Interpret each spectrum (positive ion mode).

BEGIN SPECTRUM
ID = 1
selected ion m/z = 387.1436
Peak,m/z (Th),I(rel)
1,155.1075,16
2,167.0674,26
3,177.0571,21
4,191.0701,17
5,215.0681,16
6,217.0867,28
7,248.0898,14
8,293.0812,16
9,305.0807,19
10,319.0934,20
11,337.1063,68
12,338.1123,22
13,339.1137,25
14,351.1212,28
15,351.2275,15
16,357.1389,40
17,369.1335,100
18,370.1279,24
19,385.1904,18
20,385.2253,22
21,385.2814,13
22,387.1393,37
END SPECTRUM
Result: Likely formula C21H22O7 ([M+H]+, ion C21H23O7+). RT 212 s.

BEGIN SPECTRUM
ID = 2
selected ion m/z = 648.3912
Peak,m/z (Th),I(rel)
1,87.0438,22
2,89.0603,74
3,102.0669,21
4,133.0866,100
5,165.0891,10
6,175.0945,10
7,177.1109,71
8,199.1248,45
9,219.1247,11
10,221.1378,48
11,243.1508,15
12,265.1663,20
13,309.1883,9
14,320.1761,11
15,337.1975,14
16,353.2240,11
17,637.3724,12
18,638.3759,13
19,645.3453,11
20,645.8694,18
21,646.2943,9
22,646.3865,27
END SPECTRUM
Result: Low-mass fragments fit 89.0603 C4H9O2+, 87.0438 C4H7O2+. Commonly read as 89.0603 (polyethylene glycol unit), though other structures fit. Formula: undetermined. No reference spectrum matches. RT 212 s.

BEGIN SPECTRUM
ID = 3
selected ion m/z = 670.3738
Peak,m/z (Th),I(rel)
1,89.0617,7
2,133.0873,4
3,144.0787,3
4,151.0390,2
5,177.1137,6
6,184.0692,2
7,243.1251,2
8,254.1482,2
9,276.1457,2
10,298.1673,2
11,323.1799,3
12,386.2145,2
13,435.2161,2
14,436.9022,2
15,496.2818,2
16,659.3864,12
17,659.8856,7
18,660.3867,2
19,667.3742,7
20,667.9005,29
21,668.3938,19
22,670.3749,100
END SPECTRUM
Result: Tentative composition C32H57NNaO12+. This ion alone may not settle the call. RT 212 s.
